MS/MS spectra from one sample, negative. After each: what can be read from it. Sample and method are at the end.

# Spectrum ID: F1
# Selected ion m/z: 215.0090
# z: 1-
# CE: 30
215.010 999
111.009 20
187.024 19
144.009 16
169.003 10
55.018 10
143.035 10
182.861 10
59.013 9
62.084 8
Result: Best ion formula, uncertain: C10H3N2O4-. tR 14.3 min.

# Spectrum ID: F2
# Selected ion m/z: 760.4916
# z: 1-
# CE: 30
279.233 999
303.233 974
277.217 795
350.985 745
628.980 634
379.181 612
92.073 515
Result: Likely formula C43H72NO8P ([M-H]-, ion C43H71NO8P-). tR 14.2 min.
Ranked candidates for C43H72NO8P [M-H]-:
  CCC=CCC=CCC=CCC=CCC=CCCCC(=O)NCCOP(=O)(O)OCC(O)COC(=O)CCCCCCCC=CCC=CCCCCC: 17%
  CCCCCC=CCC=CCC=CCC=CCCCC(=O)NCCOP(=O)(O)OCC(O)COC(=O)CCCCC=CCC=CCC=CCCCCC: 6%
  CCC=CCC=CCC=CCC=CCCCCCCC(=O)OCC(O)COP(=O)(O)OCCNC(=O)CCCCC=CCC=CCC=CCCCCC: 6%
  CCC=CCC=CCC=CCCCCCCCC(=O)OCC(O)COP(=O)(O)OCCNC(=O)CCCC=CCC=CCC=CCC=CCCCCC: 6%
  none of these: 65%
Peaks:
  303.233 = C20H31O2-
  279.233 = C18H31O2-
  277.217 = C18H29O2-

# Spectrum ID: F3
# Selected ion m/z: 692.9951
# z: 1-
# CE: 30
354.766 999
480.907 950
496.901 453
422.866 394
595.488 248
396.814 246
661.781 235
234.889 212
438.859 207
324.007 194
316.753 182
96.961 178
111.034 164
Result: Likely inorganic or metal-containing ion. tR 14.2 min.

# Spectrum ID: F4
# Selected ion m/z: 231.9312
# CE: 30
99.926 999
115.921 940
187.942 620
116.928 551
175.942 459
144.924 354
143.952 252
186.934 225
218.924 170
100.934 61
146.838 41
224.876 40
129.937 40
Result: Likely inorganic or metal-containing ion. tR 14.4 min.

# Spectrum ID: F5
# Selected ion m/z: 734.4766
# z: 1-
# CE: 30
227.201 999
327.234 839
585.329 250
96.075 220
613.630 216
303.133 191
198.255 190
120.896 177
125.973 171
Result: Tentatively the lipid PE 36:6 (C41H70NO8P, [M-H]-). tR 14.3 min.

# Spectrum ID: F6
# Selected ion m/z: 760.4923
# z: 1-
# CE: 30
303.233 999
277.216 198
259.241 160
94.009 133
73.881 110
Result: Likely the lipid PE 38:7 (C43H72NO8P, [M-H]-). tR 14.4 min.
Peaks:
  303.233 = C20H31O2-

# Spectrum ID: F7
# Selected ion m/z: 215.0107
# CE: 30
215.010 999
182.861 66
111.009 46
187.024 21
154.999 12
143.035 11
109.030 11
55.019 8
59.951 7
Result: Best ion formula, uncertain: C10H3N2O4-. tR 14.4 min.

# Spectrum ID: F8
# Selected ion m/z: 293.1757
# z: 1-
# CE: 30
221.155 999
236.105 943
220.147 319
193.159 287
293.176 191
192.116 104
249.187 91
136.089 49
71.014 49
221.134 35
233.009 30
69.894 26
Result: Likely CC(C)(C)C1=CC(O)(CCC(=O)O)C=C(C(C)(C)C)C1=O or a close isomer (C17H26O4, [M-H]-). Likely class: Prenol lipids. tR 14.4 min.
Ranked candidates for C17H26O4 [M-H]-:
  CC(C)(C)C1=CC(O)(CCC(=O)O)C=C(C(C)(C)C)C1=O: 44%
  none of these: 56%
Peaks:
  293.176 = precursor
  249.187 = C16H25O2- (CO2 lost)
  236.105 = C13H16O4-•
  221.155 = C14H21O2- (C3H4O2 lost)
  220.147 = C14H20O2-•
  193.159 = C13H21O- (C4H4O3 lost)
  192.116 = C12H16O2-•
  71.014 = C3H3O2-

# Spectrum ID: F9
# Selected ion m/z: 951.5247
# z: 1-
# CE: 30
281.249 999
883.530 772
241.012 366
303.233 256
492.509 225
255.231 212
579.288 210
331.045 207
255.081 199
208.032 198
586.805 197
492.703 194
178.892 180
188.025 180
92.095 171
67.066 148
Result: Likely the lipid PI 38:5 (C47H81O13P, [M-H+HCOONa]-). This ion alone may not settle the call. tR 14.4 min.
Peaks:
  331.045 = C16H11O8-
  303.233 = C20H31O2-
  281.249 = C18H33O2-
  255.081 = C19H11O-

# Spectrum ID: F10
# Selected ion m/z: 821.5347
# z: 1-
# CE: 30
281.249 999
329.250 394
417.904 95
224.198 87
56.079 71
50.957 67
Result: Best ion formula, uncertain: C46H78O10P-. Likely class: Glycerophospholipids. tR 14.5 min.
Peaks:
  281.249 = C18H33O2-

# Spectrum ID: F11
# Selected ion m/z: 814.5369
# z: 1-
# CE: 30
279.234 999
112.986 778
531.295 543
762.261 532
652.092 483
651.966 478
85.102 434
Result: Composition C47H77NO8P-; not identified further. A better scan would help confirm this. Much of the strong signal is not assigned to this ion. tR 14.1 min.

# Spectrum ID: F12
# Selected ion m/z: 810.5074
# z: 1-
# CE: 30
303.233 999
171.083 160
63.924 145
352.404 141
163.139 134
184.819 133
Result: Tentatively the lipid PE 42:10 (C47H74NO8P, [M-H]-). tR 14.4 min.
Peaks:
  303.233 = C20H31O2-

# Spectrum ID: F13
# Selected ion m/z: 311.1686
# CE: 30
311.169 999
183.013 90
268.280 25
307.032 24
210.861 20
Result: Best ion formula, uncertain: C17H27O3S-. tR 14.4 min.
Ranked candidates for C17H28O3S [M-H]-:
  4-undecylbenzenesulfonic acid, CCCCCCCCCCCc1ccc(S(=O)(=O)O)cc1: 13%
  4-undecan-3-ylbenzenesulfonic acid, CCCCCCCCC(CC)c1ccc(S(=O)(=O)O)cc1: 4%
  C11-LAS, CCCCCCC(CCCC)c1ccc(S(=O)(=O)O)cc1: 4%
  none of these: 79%
Peaks:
  311.169 = precursor
  183.013 = C8H7O3S- (C9H20 lost)

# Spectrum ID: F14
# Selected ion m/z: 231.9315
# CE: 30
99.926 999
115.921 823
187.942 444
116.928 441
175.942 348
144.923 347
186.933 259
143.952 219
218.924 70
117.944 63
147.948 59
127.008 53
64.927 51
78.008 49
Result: Likely inorganic or metal-containing ion. tR 14.2 min.

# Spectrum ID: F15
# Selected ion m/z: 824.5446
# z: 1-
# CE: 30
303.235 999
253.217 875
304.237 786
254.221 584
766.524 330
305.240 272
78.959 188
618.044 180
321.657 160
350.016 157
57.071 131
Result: Composition C45H79NO10P-; not identified further. tR 14.4 min.

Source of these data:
Mass spectrometer: Thermo Q Exactive Orbitrap
Preparation in this study: Heart tissue (15 mg) extracted with 90% isopropanol, dried, reconstituted in acetonitrile/isopropanol/water with Splash Lipidomix standards. C18 reversed-phase UHPLC, Q Exactive Orbitrap, data-dependent MS/MS, positive and negative mode in separate runs.
Run details: method: negative mode; run type: pooled QC; genotype: WT; treatment: Control Diet; material: Heart
Title: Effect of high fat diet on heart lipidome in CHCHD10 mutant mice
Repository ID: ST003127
